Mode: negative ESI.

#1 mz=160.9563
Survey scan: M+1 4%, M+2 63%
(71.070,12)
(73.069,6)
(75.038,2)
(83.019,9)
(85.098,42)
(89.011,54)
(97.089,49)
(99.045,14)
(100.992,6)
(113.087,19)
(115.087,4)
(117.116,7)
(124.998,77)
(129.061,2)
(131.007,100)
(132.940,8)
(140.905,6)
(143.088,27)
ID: Ion formula probably C6H3Cl2O-. May be an in-source fragment. Some main peaks are unassigned, so the spectrum may be mixed. RT = 120 s CE 35.

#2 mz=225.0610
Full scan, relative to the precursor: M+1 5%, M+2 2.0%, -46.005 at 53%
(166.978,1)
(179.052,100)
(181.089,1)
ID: Ion formula probably C7H13O8-. A better scan would help confirm this. RT = 122 s CE 35.

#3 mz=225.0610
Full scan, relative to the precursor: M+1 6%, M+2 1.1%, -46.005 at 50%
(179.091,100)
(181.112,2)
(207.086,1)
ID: Ion formula probably C7H13O8-. A better scan would help confirm this. Some main peaks are unassigned, so the spectrum may be mixed. RT = 124 s CE 35.

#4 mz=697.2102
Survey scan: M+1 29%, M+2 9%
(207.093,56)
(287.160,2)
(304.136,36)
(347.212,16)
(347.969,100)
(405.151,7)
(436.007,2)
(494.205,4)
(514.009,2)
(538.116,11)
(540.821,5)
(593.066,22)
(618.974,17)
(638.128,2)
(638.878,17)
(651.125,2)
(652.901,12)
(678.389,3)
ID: Tentatively Ampicillin, CC1(C)SC2C(NC(=O)C(N)c3ccccc3)C(=O)N2C1C(=O)O or a related isomer (C16H19N3O4S, [2M-H]-). This ion alone may not settle the call. Estimated probability 0.56. RT = 124 s CE 35.

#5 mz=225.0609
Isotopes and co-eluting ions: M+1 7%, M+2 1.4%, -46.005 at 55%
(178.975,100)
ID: Ion formula probably C7H13O8-. A better scan would help confirm this. Some main peaks are unassigned, so the spectrum may be mixed. RT = 125 s CE 35.

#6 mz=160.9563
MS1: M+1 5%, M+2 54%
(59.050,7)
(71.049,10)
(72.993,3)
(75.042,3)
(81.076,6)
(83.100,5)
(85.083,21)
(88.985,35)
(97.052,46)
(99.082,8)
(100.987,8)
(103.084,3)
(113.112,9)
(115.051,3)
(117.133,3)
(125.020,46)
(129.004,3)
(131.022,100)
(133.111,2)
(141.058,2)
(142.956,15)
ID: Ion formula probably C6H3Cl2O-. May be an in-source fragment. Some main peaks are unassigned, so the spectrum may be mixed. RT = 126 s CE 35.

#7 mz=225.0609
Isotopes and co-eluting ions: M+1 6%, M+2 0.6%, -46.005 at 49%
(179.058,100) <C6H11O6- (loss of CH2O2)>
ID: Ion formula probably C7H13O8-. A better scan would help confirm this. Estimated probability 0.88. RT = 127 s CE 35.

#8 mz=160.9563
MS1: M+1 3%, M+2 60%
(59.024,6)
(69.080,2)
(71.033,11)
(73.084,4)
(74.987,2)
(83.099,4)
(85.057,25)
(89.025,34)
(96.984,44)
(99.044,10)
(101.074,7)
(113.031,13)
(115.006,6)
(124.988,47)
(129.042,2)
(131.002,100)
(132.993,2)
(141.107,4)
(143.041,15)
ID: Ion formula probably C6H3Cl2O-. May be an in-source fragment. Some main peaks are unassigned, so the spectrum may be mixed. RT = 127 s CE 35.

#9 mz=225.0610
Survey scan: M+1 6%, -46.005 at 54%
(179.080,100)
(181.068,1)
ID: Ion formula probably C7H13O8-. A better scan would help confirm this. Some main peaks are unassigned, so the spectrum may be mixed. RT = 129 s CE 35.

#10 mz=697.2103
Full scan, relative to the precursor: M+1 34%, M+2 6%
(207.069,26)
(270.262,2)
(272.012,3)
(304.111,23)
(314.113,2)
(345.299,6)
(347.922,100)
(388.000,3)
(515.251,4)
(575.273,2)
(582.014,2)
(592.958,8)
(606.887,2)
(608.526,3)
(619.178,11) <C30H31N6O5S2- (loss of C2H6O3)>
(638.828,5)
(652.918,8)
ID: Tentatively Ampicillin, CC1(C)SC2C(NC(=O)C(N)c3ccccc3)C(=O)N2C1C(=O)O or a related isomer (C16H19N3O4S, [2M-H]-). This ion alone may not settle the call. Estimated probability 0.67. RT = 129 s CE 35.

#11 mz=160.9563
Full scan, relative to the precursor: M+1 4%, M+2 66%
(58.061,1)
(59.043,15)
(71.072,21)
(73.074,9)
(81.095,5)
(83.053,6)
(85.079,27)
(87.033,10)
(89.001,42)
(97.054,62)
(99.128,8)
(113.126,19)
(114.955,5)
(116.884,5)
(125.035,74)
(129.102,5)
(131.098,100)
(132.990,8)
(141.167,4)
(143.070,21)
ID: Ion formula probably C6H3Cl2O-. May be an in-source fragment. Some main peaks are unassigned, so the spectrum may be mixed. RT = 133 s CE 35.

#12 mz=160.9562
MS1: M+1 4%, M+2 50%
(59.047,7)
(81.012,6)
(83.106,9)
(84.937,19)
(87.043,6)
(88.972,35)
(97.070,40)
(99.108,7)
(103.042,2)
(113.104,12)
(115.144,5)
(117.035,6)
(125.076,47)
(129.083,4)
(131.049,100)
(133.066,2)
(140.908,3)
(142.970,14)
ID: Ion formula probably C6H3Cl2O-. May be an in-source fragment. Some main peaks are unassigned, so the spectrum may be mixed. RT = 134 s CE 35.

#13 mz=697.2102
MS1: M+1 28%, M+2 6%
(207.077,36) <C10H11N2O3->
(269.969,2)
(304.156,35)
(347.801,100)
(405.218,2)
(425.307,2)
(453.212,2)
(473.037,3)
(538.129,11)
(539.525,2)
(541.302,2)
(565.548,3)
(593.276,19) <C30H37N6O7->
(607.122,4)
(618.419,4)
(619.118,10)
(652.867,2)
ID: Ion formula probably C32H37N6O8S2-. This ion alone may not settle the call. Estimated probability 0.68. RT = 136 s CE 35.

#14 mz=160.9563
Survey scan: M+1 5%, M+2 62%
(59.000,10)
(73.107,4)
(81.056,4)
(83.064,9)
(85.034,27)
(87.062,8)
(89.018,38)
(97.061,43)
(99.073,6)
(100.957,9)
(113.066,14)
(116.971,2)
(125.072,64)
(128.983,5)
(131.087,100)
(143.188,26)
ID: Composition C6H3Cl2O-; not identified further. May be an in-source fragment. Some main peaks are unassigned, so the spectrum may be mixed. RT = 140 s CE 35.

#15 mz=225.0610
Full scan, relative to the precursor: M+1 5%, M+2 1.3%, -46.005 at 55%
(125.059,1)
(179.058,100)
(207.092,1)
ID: Ion formula probably C7H13O8-. A better scan would help confirm this. RT = 143 s CE 35.

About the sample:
Listed for the study as a whole: Jatropha curcas, blank sample
Mass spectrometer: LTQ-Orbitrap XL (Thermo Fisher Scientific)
This injection: organism: Jatropha curcas; isolate: KDRI2022_SE15_JC0003; tissue: fruit; dev stage: stage 3
Title: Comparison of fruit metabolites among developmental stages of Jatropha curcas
